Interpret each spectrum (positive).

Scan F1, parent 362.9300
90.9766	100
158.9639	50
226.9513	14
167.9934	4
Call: Likely salt cluster ion: C2H9O10SNa6+. It comes off at 10.6 min.

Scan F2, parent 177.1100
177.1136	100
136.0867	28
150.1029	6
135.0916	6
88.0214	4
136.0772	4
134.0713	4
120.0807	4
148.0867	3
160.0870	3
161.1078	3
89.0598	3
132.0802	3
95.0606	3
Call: By mass alone: 95.0606 C5H7N2+. It comes off at 10.6 min.

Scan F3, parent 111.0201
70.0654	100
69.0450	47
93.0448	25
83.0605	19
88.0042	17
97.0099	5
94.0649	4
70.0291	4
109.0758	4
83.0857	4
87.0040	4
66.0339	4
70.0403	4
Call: Not annotated. It comes off at 10.6 min.

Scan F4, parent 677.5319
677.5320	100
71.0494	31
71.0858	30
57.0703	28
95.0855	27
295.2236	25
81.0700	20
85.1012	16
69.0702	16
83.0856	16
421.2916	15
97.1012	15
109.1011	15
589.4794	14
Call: Best ion formula, uncertain: C39H74NaO7+. It comes off at 10.6 min.
Peak assignments: 677.5320 precursor; 589.4794 C35H66NaO5+; 421.2916 C23H42NaO5+; 295.2236 C16H32NaO3+; 109.1011 C8H13+; 97.1012 C7H13+; 95.0855 C7H11+; 85.1012 C6H13+; 83.0856 C6H11+; 81.0700 C6H9+; 71.0858 C5H11+; 71.0494 C4H7O+; 69.0702 C5H9+; 57.0703 C4H9+

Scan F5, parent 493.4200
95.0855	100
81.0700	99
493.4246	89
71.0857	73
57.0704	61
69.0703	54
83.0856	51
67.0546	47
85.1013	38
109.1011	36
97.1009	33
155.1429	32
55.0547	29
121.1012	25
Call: By mass alone: 155.1429 C10H19O+, 121.1012 C9H13+, 109.1011 C8H13+, 97.1009 C7H13+, 95.0855 C7H11+, 85.1013 C6H13+, 83.0856 C6H11+, 81.0700 C6H9+, 71.0857 C5H11+, 69.0703 C5H9+, 67.0546 C5H7+, 57.0704 C4H9+, 55.0547 C4H7+. Ranked ion formulas (unconfirmed): C26H57N2O6+, score 0.10. It comes off at 10.7 min.

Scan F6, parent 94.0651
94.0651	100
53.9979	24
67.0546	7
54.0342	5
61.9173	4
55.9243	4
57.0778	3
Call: Likely formula C6H7N ([M+H]+, ion C6H8N+). It comes off at 10.7 min.

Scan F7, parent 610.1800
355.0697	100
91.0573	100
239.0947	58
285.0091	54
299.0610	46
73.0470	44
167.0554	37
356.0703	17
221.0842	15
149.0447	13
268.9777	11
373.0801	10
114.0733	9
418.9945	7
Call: Reads as siloxane background ion. It comes off at 10.7 min.

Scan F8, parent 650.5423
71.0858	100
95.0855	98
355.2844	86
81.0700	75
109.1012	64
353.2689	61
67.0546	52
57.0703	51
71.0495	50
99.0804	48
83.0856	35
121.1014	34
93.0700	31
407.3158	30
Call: By mass alone: 121.1014 C9H13+, 109.1012 C8H13+, 99.0804 C6H11O+, 95.0855 C7H11+, 93.0700 C7H9+, 83.0856 C6H11+, 81.0700 C6H9+, 71.0858 C5H11+, 71.0495 C4H7O+, 67.0546 C5H7+, 57.0703 C4H9+. It comes off at 10.7 min.

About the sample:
Source given for the study: food fermentation metagenome
Mass spectrometer: Q Exactive
Preparation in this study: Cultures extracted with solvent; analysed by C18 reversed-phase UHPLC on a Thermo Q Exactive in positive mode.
Treatment: monoculture
Method: C18 RP-UHPLC positive, Q Exactive
Data set: cheese cultures - Jan 2018
Keywords: cheese, bacteria, fungi, untargeted
Accession: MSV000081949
